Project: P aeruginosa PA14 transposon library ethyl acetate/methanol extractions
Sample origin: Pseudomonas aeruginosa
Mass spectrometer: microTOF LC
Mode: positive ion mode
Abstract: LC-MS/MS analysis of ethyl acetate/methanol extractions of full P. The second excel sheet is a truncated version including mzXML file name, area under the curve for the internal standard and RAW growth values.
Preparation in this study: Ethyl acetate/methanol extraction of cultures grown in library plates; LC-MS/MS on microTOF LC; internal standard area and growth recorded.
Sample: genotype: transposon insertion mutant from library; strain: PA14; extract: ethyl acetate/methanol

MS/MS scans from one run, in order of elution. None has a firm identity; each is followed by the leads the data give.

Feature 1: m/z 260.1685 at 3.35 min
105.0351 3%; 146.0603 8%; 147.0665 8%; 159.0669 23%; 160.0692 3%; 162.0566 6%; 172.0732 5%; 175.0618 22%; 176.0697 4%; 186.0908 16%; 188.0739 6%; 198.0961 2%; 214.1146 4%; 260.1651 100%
Reads as calcium adduct ion (CaC15H26N+). This scan alone may not settle the call. Estimated probability 0.68.

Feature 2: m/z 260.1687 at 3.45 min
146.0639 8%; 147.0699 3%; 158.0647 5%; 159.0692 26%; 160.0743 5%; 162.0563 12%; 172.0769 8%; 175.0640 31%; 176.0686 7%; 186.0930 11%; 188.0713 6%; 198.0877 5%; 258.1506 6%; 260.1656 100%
Reads as calcium adduct ion (CaC15H26N+). Estimated probability 0.70.

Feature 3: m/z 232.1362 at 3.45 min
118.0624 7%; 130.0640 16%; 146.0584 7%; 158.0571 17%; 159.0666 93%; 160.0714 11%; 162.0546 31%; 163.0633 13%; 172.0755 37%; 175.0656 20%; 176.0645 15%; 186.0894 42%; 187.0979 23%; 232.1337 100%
Likely formula C14H17NO2 ([M+H]+, ion C14H18NO2+). Class: Quinolines and derivatives. Estimated probability 0.86.
Peak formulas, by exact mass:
m/z 130.0640 C9H8N+
m/z 146.0584 C9H8NO+ (loss of C5H10O)
m/z 162.0546 C9H8NO2+ (loss of C5H10)
m/z 172.0755 C11H10NO+ (loss of C3H8O)
m/z 186.0894 C12H12NO+ (loss of C2H6O)
m/z 232.1337 precursor

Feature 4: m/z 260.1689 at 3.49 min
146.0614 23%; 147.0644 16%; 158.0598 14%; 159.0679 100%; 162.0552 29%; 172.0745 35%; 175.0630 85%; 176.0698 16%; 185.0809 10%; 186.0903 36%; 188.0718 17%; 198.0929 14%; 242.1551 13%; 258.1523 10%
Reads as calcium adduct ion (CaC15H26N+). Estimated probability 0.82.

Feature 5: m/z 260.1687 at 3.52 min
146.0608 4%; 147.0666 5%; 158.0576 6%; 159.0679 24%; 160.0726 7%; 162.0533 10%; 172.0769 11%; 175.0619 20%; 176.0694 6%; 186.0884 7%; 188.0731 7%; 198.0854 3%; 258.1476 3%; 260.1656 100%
Reads as calcium adduct ion (CaC15H26N+). Estimated probability 0.82.

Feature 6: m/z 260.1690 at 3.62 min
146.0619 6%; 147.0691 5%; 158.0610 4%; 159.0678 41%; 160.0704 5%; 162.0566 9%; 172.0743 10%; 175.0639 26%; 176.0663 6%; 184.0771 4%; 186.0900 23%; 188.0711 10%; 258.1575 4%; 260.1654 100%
Reads as calcium adduct ion (CaC15H26N+). Estimated probability 0.82.

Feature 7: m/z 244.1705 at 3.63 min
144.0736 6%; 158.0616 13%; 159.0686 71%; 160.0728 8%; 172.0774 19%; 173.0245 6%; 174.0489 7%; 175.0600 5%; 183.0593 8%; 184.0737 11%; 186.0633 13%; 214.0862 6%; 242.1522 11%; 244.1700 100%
The ion is C16H22NO+. This scan alone may not settle the call. Estimated probability 0.92.
Peak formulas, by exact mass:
m/z 158.0616 C10H8NO+ (loss of C6H14)
m/z 172.0774 C11H10NO+ (loss of C5H12)
m/z 244.1700 precursor

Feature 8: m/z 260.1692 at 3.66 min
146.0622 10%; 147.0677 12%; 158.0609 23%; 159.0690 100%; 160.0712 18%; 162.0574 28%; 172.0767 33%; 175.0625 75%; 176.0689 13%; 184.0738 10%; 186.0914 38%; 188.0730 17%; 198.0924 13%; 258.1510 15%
Reads as calcium adduct ion (CaC15H26N+). Estimated probability 0.70.

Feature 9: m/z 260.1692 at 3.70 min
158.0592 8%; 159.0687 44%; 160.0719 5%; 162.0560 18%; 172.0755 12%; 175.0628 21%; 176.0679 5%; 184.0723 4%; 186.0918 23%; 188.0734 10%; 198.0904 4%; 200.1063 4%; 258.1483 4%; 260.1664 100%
Reads as calcium adduct ion (CaC15H26N+). Estimated probability 0.82.

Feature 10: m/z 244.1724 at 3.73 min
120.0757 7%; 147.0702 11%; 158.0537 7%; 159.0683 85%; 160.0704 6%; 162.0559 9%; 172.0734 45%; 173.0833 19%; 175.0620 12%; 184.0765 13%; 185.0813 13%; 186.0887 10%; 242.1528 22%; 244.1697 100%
C16H21NO, seen as [M+H]+; assigned to HHQ, CCCCCCCc1cc(=O)c2ccccc2[nH]1.

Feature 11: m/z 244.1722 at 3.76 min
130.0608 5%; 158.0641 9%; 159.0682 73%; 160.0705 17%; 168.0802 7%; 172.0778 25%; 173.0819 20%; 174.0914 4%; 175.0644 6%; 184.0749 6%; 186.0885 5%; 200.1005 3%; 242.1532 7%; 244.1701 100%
Ion formula probably C16H22NO+. This scan alone may not settle the call. Estimated probability 0.79.
Peak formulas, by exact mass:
m/z 174.0914 C11H12NO+ (loss of C5H10)
m/z 244.1701 precursor

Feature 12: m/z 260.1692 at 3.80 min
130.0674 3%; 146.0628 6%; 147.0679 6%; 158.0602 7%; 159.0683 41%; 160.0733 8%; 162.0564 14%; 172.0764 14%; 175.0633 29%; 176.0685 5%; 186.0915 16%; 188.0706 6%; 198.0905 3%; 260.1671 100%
Reads as calcium adduct ion (CaC15H26N+). Estimated probability 0.82.

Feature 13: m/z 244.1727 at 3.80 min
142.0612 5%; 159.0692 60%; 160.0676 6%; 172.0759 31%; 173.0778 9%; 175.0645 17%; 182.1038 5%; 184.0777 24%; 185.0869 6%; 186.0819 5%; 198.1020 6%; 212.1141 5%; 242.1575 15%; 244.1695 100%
[M+H]+ of C16H21NO; best candidate, uncertain: HHQ, CCCCCCCc1cc(=O)c2ccccc2[nH]1. This scan alone may not settle the call. Estimated probability 0.59.
Possible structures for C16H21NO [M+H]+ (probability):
HHQ, CCCCCCCc1cc(=O)c2ccccc2[nH]1, p=59%
none of these, p=41%
Peak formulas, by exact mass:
m/z 172.0759 C11H10NO+ (loss of C5H12)
m/z 244.1695 precursor

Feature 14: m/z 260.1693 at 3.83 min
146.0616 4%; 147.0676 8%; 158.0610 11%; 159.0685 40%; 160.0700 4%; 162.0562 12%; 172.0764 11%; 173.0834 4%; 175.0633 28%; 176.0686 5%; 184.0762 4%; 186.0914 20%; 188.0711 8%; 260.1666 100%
Reads as calcium adduct ion (CaC15H26N+). Estimated probability 0.82.

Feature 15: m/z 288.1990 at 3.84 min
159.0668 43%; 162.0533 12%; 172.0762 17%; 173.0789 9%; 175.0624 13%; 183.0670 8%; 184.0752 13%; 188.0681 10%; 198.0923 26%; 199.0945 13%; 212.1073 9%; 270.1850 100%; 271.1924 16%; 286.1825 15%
Ion formula probably C18H26NO2+. Estimated probability 0.80.
Peak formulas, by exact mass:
m/z 162.0533 C9H8NO2+
m/z 172.0762 C11H10NO+
m/z 270.1850 C18H24NO+ (loss of H2O)
